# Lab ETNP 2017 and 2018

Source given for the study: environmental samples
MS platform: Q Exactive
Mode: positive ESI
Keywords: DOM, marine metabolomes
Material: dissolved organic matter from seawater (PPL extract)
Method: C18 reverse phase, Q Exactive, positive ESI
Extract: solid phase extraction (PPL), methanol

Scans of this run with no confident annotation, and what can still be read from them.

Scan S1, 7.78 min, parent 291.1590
strong (>30%): 149.060 [C9H9O2+] 150.063 157.101 [C12H13+] 185.096 [C13H13O+] 199.112 [C14H15O+ (loss of C3H8O3)] 210.084 214.116 217.122 [C14H17O2+ (loss of C3H6O2)] 227.107 [C15H15O2+ (loss of C2H8O2)] 242.111 259.133 [C16H19O3+ (loss of CH4O)] 291.159 [C17H23O4+ (precursor)]
medium (5-30%): 93.070 [C7H9+] 105.070 [C8H9+] 119.086 [C9H11+] 121.065 [C8H9O+] 121.101 [C9H13+] 122.068 143.086 [C11H11+] 145.101 [C11H13+] 167.086 171.080 [C12H11O+] 171.117 [C13H15+] 175.112 [C12H15O+] 182.090 185.132 [C14H17+] 189.091 [C12H13O2+] 189.127 [C13H17O+] 203.107 [C13H15O2+ (loss of C4H8O2)] 213.091 [C14H13O2+ (loss of C3H10O2)] 213.129 231.102 [C14H15O3+ (loss of C3H8O)] 231.138 [C15H19O2+ (loss of C2H4O2)] 245.154 [C16H21O2+ (loss of CH2O2)] 273.148 [C17H21O3+ (loss of H2O)] 273.184
Best ion formula, uncertain: C17H23O4+.

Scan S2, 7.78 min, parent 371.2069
strong (>30%): 217.122 225.128 [C16H17O+] 243.138 [C16H19O2+] 271.133 [C17H19O3+] 275.164 [C17H23O3+ (loss of C2H8O4)]
medium (5-30%): 131.086 [C10H11+] 169.101 [C13H13+] 173.096 [C12H13O+] 181.101 [C14H13+] 183.117 [C14H15+] 197.133 [C15H17+] 199.112 [C14H15O+] 201.127 [C14H17O+] 207.117 [C16H15+] 215.108 215.143 229.122 233.154 [C15H21O2+] 247.169 [C16H23O2+] 253.122 [C17H17O2+] 257.154 [C17H21O2+] 261.148 [C16H21O3+] 289.143 [C17H21O4+ (loss of C2H10O3)] 293.174 [C17H25O4+ (loss of C2H6O3)] 303.159 [C18H23O4+ (loss of CH8O3)] 321.170 [C18H25O5+ (loss of CH6O2)]
weak (<5%): 117.070 155.086 159.081 [C11H11O+] 171.117 173.133 211.112 227.143 [C16H19O+] 285.148 [C18H21O3+ (loss of CH10O4)] 307.190 [C18H27O4+ (loss of CH2O2 + H2O)] 339.181 [C18H27O6+ (loss of CH4O)]
Ion C19H31O7+, likely [M+H]+ of C19H30O7; structure open.

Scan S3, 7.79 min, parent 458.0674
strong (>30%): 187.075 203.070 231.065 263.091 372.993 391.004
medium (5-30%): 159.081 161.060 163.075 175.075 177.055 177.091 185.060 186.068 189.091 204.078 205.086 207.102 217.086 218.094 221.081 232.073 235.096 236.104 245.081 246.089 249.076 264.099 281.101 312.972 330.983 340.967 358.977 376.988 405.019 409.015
Likely calcium adduct ion: CaC16H22N2O9S+.

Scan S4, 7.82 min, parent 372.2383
strong (>30%): 245.117 277.143 [C16H21O4+ (loss of C3H13NO2)]
medium (5-30%): 157.101 [C12H13+] 171.080 [C12H11O+] 171.117 [C13H15+] 185.096 [C13H13O+] 199.112 [C14H15O+] 203.107 [C13H15O2+] 213.091 217.122 227.107 231.101 231.138 235.133 244.141 249.148 259.133 [C16H19O3+] 263.128 273.113 291.123 291.159 [C17H23O4+ (loss of C2H11NO2)] 295.153 [C16H23O5+ (loss of C3H11NO)] 305.137 309.169 [C17H25O5+ (loss of C2H9NO)] 323.149 337.164 372.238 [C19H34NO6+ (precursor)]
weak (<5%): 121.101 [C9H13+] 145.101 [C11H13+] 147.081 [C10H11O+] 175.112 [C12H15O+] 226.131 272.136 287.128 327.180 [C17H27O6+ (loss of C2H7N)] 355.177
Ion C19H34NO6+, likely [M+NH4]+ of C19H30O6; structure open.

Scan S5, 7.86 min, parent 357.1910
strong (>30%): 173.096 [C12H13O+] 215.107 243.102 [C15H15O3+] 247.133 [C15H19O3+] 275.128 [C16H19O4+ (loss of C2H10O3)]
medium (5-30%): 145.101 [C11H13+] 155.085 [C12H11+] 159.080 [C11H11O+] 169.101 [C13H13+] 183.080 [C13H11O+] 187.112 [C13H15O+] 189.091 [C12H13O2+] 197.096 201.091 205.122 [C13H17O2+] 225.091 [C15H13O2+] 233.117 257.117 [C16H17O3+] 261.112 [C15H17O4+ (loss of C3H12O3)] 307.154 [C17H23O5+ (loss of CH6O2)]
weak (<5%): 131.085 141.070 159.117 171.080 [C12H11O+] 199.075 219.138 [C14H19O2+] 229.122 [C15H17O2+] 265.143 [C15H21O4+ (loss of C3H8O3)] 279.159 [C16H23O4+ (loss of C2H6O3)]
Ion C18H29O7+, likely [M+H]+ of C18H28O7; structure open.

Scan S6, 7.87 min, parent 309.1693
strong (>30%): 113.096 [C7H13O+] 155.107 [C9H15O2+] 199.112 [C14H15O+] 217.123 [C14H17O2+ (loss of C3H8O3)] 245.117 [C15H17O3+ (loss of C2H8O2)] 277.143 [C16H21O4+ (loss of CH4O)]
medium (5-30%): 95.086 [C7H11+] 97.065 [C6H9O+] 143.086 [C11H11+] 157.101 [C12H13+] 171.080 171.117 [C13H15+] 175.112 [C12H15O+] 181.101 [C14H13+] 185.096 203.107 [C13H15O2+] 227.107 [C15H15O2+ (loss of C2H10O3)] 231.138 [C15H19O2+ (loss of C2H6O3)] 249.148 [C15H21O3+ (loss of C2H4O2)] 259.133 [C16H19O3+ (loss of CH6O2)]
weak (<5%): 111.080 [C7H11O+] 117.070 129.070 137.096 145.101 155.086 167.085 173.096 189.091 [C12H13O2+] 189.127 [C13H17O+] 199.076 209.096 217.087 235.133 [C14H19O3+ (loss of C3H6O2)] 291.159 [C17H23O4+ (loss of H2O)] 309.169 [C17H25O5+ (precursor)]
Ion C17H25O5+, likely [M+H]+ of C17H24O5; structure open.

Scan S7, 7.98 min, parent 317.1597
strong (>30%): 179.070 225.111 [C12H17O4+ (loss of C3H8O3)] 253.107 [C13H17O5+ (loss of C2H8O2)]
medium (5-30%): 81.070 [C6H9+] 93.070 [C7H9+] 105.070 [C8H9+] 107.086 [C8H11+] 109.065 [C7H9O+] 119.085 [C9H11+] 123.081 [C8H11O+] 127.075 [C7H11O2+] 135.081 [C9H11O+] 141.091 [C8H13O2+] 147.080 [C10H11O+] 149.097 [C10H13O+] 151.075 [C9H11O2+] 155.107 [C9H15O2+] 156.110 157.088 157.100 161.096 [C11H13O+] 165.091 [C10H13O2+] 175.076 179.106 [C11H15O2+] 183.117 [C14H15+] 193.086 197.132 207.101 [C12H15O3+] 221.080 [C12H13O4+ (loss of C3H12O3)] 239.089 239.144 257.154 267.139 271.169 285.153 299.164
Ion C15H25O7+, likely [M+H]+ of C15H24O7; structure open.

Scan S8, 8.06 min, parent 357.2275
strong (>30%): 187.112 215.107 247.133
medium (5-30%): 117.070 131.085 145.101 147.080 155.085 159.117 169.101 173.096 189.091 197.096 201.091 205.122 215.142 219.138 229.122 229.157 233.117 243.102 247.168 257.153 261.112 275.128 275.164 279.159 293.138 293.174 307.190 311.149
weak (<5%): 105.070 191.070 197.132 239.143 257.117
Likely calcium adduct ion: CaC14H36N3O3Na+.

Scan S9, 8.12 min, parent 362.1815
strong (>30%): 155.070 [C8H11O3+]
medium (5-30%): 87.044 [C4H7O2+] 165.091 [C10H13O2+] 173.081 [C8H13O4+] 241.107 [C12H17O5+] 259.117 [C12H19O6+] 345.155 [C16H25O8+ (loss of NH3)]
weak (<5%): 81.070 119.086 149.023 193.086 253.107 263.128 299.175
Tentatively CC1CC(=O)OC(C)CC(=O)OC(C)CC(=O)OC(C)CC(=O)O1 (C16H24O8, [M+NH4]+).
Structure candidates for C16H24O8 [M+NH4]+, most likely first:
52% CC1CC(=O)OC(C)CC(=O)OC(C)CC(=O)OC(C)CC(=O)O1
48% none of these

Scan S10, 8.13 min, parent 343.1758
strong (>30%): 159.081 [C11H11O+] 173.096 [C12H13O+] 191.107 [C12H15O2+] 201.091 219.102 233.117 [C14H17O3+] 251.128 [C14H19O4+ (loss of C3H8O3)] 261.112 [C15H17O4+ (loss of C2H10O3)] 265.143 [C15H21O4+ (loss of C2H6O3)] 279.123 [C15H19O5+ (loss of C2H8O2)] 283.154 [C15H23O5+ (loss of C2H4O2)] 293.138 [C16H21O5+ (loss of CH6O2)] 297.169 [C16H25O5+ (loss of CH2O2)]
medium (5-30%): 131.086 [C10H11+] 145.101 [C11H13+] 155.086 [C12H11+] 161.096 [C11H13O+] 165.091 [C10H13O2+] 177.091 [C11H13O2+] 183.081 [C13H11O+] 187.075 [C12H11O2+] 187.112 [C13H15O+] 203.107 205.123 [C13H17O2+] 215.107 [C14H15O2+] 223.133 [C13H19O3+] 229.086 [C14H13O3+] 237.148 [C14H21O3+] 243.102 [C15H15O3+] 247.096 [C14H15O4+ (loss of C3H12O3)] 247.133 [C15H19O3+ (loss of C2H8O4)] 275.128 [C16H19O4+ (loss of CH8O3)] 311.148 [C16H23O6+ (loss of CH4O)] 325.165 [C17H25O6+ (loss of H2O)]
weak (<5%): 149.096 [C10H13O+] 175.112 [C12H15O+]
Ion C17H27O7+, likely [M+H]+ of C17H26O7; structure open.

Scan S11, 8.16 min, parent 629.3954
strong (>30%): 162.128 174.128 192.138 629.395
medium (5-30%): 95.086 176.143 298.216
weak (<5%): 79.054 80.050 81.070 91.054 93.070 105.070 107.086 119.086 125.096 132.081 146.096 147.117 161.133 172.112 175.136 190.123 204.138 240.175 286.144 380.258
Fragments with one fitting formula: 174.128 C12H16N+, 162.128 C11H16N+, 95.086 C7H11+. Formula candidates: C39H53N2O5+ 0.40.

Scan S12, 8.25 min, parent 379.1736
strong (>30%): 379.172 [C18H28NaO7+ (precursor)]
medium (5-30%): 81.070 [C6H9+] 93.070 [C7H9+] 95.086 [C7H11+] 107.086 [C8H11+] 109.065 [C7H9O+] 119.086 [C9H11+] 121.101 [C9H13+] 123.081 [C8H11O+] 133.101 [C10H13+] 135.080 [C9H11O+] 145.101 [C11H13+] 147.080 [C10H11O+] 149.097 [C10H13O+] 157.101 [C12H13+] 159.116 [C12H15+] 171.116 [C13H15+] 173.096 [C12H13O+] 177.091 [C11H13O2+] 187.112 [C13H15O+] 199.112 [C14H15O+] 213.127 [C15H17O+] 241.123 [C16H17O2+] 255.138 [C17H19O2+] 269.117 [C17H17O3+] 269.153 283.168 [C17H24NaO2+ (loss of CH4O5)] 287.163 297.148 301.143 [C18H21O4+ (loss of H7NaO3)] 301.179 311.163 329.138 329.174 343.190 361.205
Ion C18H28NaO7+, likely [M+Na]+ of C18H28O7; structure open. Another ion of the same compound would help confirm this.

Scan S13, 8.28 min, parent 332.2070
strong (>30%): 137.060 [C8H9O2+] 187.112 [C13H15O+] 205.123 [C13H17O2+] 209.081 247.133 [C15H19O3+ (loss of CH11NO3)] 251.091 265.143 [C15H21O4+ (loss of CH9NO2)] 269.102 283.118
medium (5-30%): 81.070 [C6H9+] 93.070 [C7H9+] 105.070 [C8H9+] 109.065 [C7H9O+] 121.101 [C9H13+] 145.101 [C11H13+] 155.089 159.117 [C12H15+] 169.102 [C13H13+] 173.096 [C12H13O+] 190.094 191.070 215.107 [C14H15O2+] 219.138 [C14H19O2+] 223.097 223.133 [C13H19O3+] 227.091 233.118 [C14H17O3+ (loss of C2H13NO3)] 237.148 [C14H21O3+ (loss of C2H9NO3)] 251.128 [C14H19O4+ (loss of C2H11NO2)] 279.160 [C16H23O4+ (loss of 2 H2O + NH3)] 283.153 [C15H23O5+ (loss of CH7NO)] 300.126 300.165 301.165 [C15H25O6+ (loss of CH5N)] 314.182 315.182 [C16H27O6+ (loss of NH3)]
Best ion formula, uncertain: C16H30NO6+.

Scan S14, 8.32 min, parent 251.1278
strong (>30%): 131.086 [C10H11+] 145.101 [C11H13+] 159.081 [C11H11O+ (loss of C3H8O3)] 173.096 [C12H13O+ (loss of C2H6O3)] 177.091 [C11H13O2+ (loss of C3H6O2)] 191.107 [C12H15O2+ (loss of C2H4O2)] 201.091 [C13H13O2+ (loss of CH6O2)] 219.102 [C13H15O3+ (loss of CH4O)] 233.117 [C14H17O3+ (loss of H2O)] 251.128 [C14H19O4+ (precursor)]
medium (5-30%): 83.049 [C5H7O+] 93.070 [C7H9+] 105.070 [C8H9+] 107.086 [C8H11+] 109.028 [C6H5O2+] 109.065 [C7H9O+] 117.070 [C9H9+] 119.086 [C9H11+] 121.065 [C8H9O+] 121.101 [C9H13+] 127.039 [C6H7O3+] 133.101 [C10H13+] 135.080 [C9H11O+] 137.060 [C8H9O2+] 147.080 [C10H11O+] 149.096 [C10H13O+] 155.070 [C8H11O3+ (loss of C6H8O)] 163.076 [C10H11O2+ (loss of C4H8O2)] 163.112 [C11H15O+ (loss of C3H4O3)] 173.132 [C13H17+ (loss of CH2O4)] 175.076 [C11H11O2+ (loss of C3H8O2)] 175.112 [C12H15O+ (loss of C2H4O3)] 191.143 205.123 [C13H17O2+ (loss of CH2O2)] 223.133 [C13H19O3+ (loss of CO)] 233.153
Best ion formula, uncertain: C14H19O4+. A better scan would help confirm this.

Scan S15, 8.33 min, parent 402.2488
strong (>30%): 239.144 [C17H19O+] 243.102 257.154 [C17H21O2+] 275.128 289.179 [C18H25O3+] 293.138 307.153 [C17H23O5+ (loss of C3H13NO2)] 317.175 [C19H25O4+ (loss of CH11NO3)] 325.164 [C17H25O6+ (loss of C3H11NO)]
medium (5-30%): 173.096 [C12H13O+] 187.112 [C13H15O+] 197.132 [C15H17+] 201.091 [C13H13O2+] 201.127 [C14H17O+] 211.149 [C16H19+] 215.107 [C14H15O2+] 215.143 [C15H19O+] 229.123 231.138 233.118 247.132 247.169 261.111 267.137 271.169 [C18H23O2+] 275.164 [C17H23O3+] 285.148 [C18H21O3+] 285.184 289.144 [C17H21O4+] 303.158 [C18H23O4+ (loss of C2H13NO3)] 303.195 [C19H27O3+ (loss of CH9NO4)] 307.190 [C18H27O4+ (loss of C2H9NO3)] 335.147 335.185 [C19H27O5+ (loss of CH9NO2)] 335.223 353.197 [C19H29O6+ (loss of CH7NO)]
Ion C20H36NO7+, likely [M+NH4]+ of C20H32O7; structure open.

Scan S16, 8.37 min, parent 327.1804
strong (>30%): 203.107 217.123 [C14H17O2+] 235.133 [C14H19O3+ (loss of C3H8O3)] 249.148 [C15H21O3+ (loss of C2H6O3)] 267.159 [C15H23O4+ (loss of C2H4O2)]
medium (5-30%): 147.117 [C11H15+] 157.101 [C12H13+] 161.096 [C11H13O+] 171.117 [C13H15+] 175.112 [C12H15O+] 185.096 189.127 [C13H17O+] 193.122 [C12H17O2+] 199.112 [C14H15O+] 207.138 [C13H19O2+] 221.153 [C14H21O2+] 227.107 [C15H15O2+] 231.138 [C15H19O2+ (loss of C2H8O4)] 245.117 [C15H17O3+ (loss of C2H10O3)] 253.143 [C14H21O4+ (loss of C3H6O2)] 259.133 [C16H19O3+ (loss of CH8O3)] 277.143 [C16H21O4+ (loss of CH6O2)] 281.175 [C16H25O4+ (loss of CH2O2)] 309.169 [C17H25O5+ (loss of H2O)]
weak (<5%): 119.086 129.070 131.085 133.101 [C10H13+] 143.086 [C11H11+] 159.117 167.085 181.101 221.118 263.127 [C15H19O4+ (loss of C2H8O2)] 267.116 291.159
Ion C17H27O6+, likely [M+H]+ of C17H26O6; structure open.
